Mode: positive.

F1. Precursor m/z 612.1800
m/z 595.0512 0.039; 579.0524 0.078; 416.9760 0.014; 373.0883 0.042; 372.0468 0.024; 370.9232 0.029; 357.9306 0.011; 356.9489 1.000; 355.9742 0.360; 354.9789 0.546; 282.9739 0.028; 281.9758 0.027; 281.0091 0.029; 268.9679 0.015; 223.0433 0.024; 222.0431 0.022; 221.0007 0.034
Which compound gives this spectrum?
Reads as siloxane background ion. This scan alone may not settle the call. Observed at 20.4 min.

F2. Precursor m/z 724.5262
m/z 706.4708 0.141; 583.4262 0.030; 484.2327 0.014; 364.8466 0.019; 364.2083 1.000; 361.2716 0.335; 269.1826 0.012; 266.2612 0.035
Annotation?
Best ion formula, uncertain: C41H75NO7P+. This scan alone may not settle the call. Observed at 20.0 min.

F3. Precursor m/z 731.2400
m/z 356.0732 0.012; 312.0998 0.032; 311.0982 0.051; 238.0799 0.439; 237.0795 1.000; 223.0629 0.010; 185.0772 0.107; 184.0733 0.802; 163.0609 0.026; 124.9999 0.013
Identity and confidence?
Candidate ion formulas, none certain: C36H40N2NaO13+ (100% of fragment height). Observed at 18.5 min.

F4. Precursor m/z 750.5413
m/z 732.5366 0.215; 609.4789 0.071; 484.2527 0.015; 390.2801 1.000 "C27H36NO+"; 387.3036 0.300; 364.2729 0.585; 361.2761 0.277 "C26H35N+•"; 269.1838 0.011; 266.2761 0.028
What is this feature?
The ion is C43H77NO7P+. Class: Glycerophospholipids. This scan alone may not settle the call. Observed at 20.2 min.

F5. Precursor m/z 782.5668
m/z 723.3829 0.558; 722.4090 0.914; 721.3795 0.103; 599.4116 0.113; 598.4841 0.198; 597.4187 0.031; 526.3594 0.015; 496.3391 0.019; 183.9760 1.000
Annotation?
Best ion formula, uncertain: C44H81NO8P+. This scan alone may not settle the call. Much of the strong signal is not assigned to this ion. Observed at 18.9 min.

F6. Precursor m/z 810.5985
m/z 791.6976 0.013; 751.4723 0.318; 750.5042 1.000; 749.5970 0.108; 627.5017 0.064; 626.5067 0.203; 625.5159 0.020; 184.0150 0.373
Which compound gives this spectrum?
Best ion formula, uncertain: C46H85NO8P+. Much of the strong signal is not assigned to this ion. Observed at 20.8 min.

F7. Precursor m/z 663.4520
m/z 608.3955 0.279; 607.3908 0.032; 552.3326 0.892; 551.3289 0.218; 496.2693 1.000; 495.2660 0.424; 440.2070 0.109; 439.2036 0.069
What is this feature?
[M+H]+ of C42H63O4P, probably Tris(2,4-di-tert-butylphenyl)phosphate, CC(C)(C)c1ccc(OP(=O)(Oc2ccc(C(C)(C)C)cc2C(C)(C)C)Oc2ccc(C(C)(C)C)cc2C(C)(C)C)c(C(C)(C)C)c1. Observed at 21.0 min.

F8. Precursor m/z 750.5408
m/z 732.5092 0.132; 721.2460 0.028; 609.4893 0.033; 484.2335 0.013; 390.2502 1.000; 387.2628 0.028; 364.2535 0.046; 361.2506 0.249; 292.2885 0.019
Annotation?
Best ion formula, uncertain: C43H77NO7P+. This scan alone may not settle the call. Observed at 20.3 min.

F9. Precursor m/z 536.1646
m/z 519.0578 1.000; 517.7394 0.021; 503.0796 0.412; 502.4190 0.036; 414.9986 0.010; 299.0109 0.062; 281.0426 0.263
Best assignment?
Reads as siloxane background ion. This scan alone may not settle the call. Observed at 18.6 min.

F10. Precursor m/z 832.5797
m/z 832.5834 0.054 "C46H84NNaO8P+ precursor"; 773.5098 0.195 "C43H75NaO8P+ (loss of C3H9N)"; 649.5173 1.000; 627.5351 0.159 "C41H71O4+"; 489.2398 0.034; 469.2678 0.024; 341.3053 0.058 "C21H41O3+"; 203.1805 0.017; 146.9818 0.379 "C2H5NaO4P+"
Annotation?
A weak lead: PC 38:4, C46H84NO8P, [M+Na]+. Observed at 20.6 min.

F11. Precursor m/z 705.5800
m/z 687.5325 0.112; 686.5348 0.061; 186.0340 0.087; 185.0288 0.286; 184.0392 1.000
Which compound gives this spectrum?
Best ion formula, uncertain: C40H82O7P+. This scan alone may not settle the call. Much of the strong signal is not assigned to this ion. Observed at 18.3 min.

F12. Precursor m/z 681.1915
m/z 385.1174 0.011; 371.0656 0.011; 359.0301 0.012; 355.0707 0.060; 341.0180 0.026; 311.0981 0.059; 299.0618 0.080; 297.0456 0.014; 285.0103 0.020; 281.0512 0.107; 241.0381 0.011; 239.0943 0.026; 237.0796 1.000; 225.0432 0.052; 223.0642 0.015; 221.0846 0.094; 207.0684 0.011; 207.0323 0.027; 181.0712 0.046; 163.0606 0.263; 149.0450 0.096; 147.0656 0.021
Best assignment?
Candidate ion formulas, none certain: C34H37N2O9S2+ (100% of fragment height). Observed at 18.5 min.

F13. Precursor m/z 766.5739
m/z 625.4872 0.106; 526.2921 0.112 "C27H45NO7P+"; 480.3174 0.024; 184.8442 0.016; 184.0133 1.000
Best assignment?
Best ion formula, uncertain: C44H81NO7P+. This scan alone may not settle the call. Observed at 19.5 min.

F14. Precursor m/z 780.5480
m/z 780.5518 0.050 "C42H80NNaO8P+ precursor"; 721.4785 0.169 "C39H71NaO8P+ (loss of C3H9N)"; 597.4858 0.746; 575.5043 0.488 "C37H67O4+"; 502.3290 0.011; 478.3284 0.015; 465.2379 0.064 "C23H39NaO6P+"; 441.2365 0.022; 263.2364 0.024; 239.2372 0.018; 184.0736 0.029; 146.9818 1.000 "C2H5NaO4P+"; 123.1169 0.014; 109.1010 0.019; 95.0853 0.031
What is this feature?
Likely formula C42H80NO8P ([M+Na]+, ion C42H80NNaO8P+). Observed at 19.0 min.

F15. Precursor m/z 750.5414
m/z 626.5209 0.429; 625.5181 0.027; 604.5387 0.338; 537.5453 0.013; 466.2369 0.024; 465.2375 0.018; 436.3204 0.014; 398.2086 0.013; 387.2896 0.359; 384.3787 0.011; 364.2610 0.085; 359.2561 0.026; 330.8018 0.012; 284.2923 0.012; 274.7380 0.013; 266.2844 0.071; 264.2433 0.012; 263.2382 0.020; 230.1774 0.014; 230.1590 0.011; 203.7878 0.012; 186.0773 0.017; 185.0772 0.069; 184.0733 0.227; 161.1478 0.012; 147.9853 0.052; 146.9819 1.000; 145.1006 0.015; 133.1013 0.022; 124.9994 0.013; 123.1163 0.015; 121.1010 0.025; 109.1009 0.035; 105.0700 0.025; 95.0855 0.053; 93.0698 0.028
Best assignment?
The ion is C43H77NO7P+. Observed at 20.9 min.

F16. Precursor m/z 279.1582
m/z 277.0777 0.016; 167.1708 0.012; 159.9858 0.013; 149.0233 1.000 "C8H5O3+"; 123.0997 0.012; 111.0992 0.012
What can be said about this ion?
Likely formula C16H22O4 ([M+H]+, ion C16H23O4+). Observed at 18.3 min.
Structure candidates for C16H22O4 [M+H]+, most likely first: Dibutyl phthalate, CCCCOC(=O)c1ccccc1C(=O)OCCCC: 28%; Diisobutyl phthalate, CC(C)COC(=O)c1ccccc1C(=O)OCC(C)C: 6%; Octyl hydrogen phthalate, CCCCCCCCOC(=O)c1ccccc1C(=O)O: 6%; something else: 60%

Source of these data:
Sample origin: Homo sapiens
Acquired on: LTQ Velos ETD
Method: LC-MS/MS lipidomics, positive mode
Clinical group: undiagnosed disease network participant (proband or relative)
Material: blood plasma
Title: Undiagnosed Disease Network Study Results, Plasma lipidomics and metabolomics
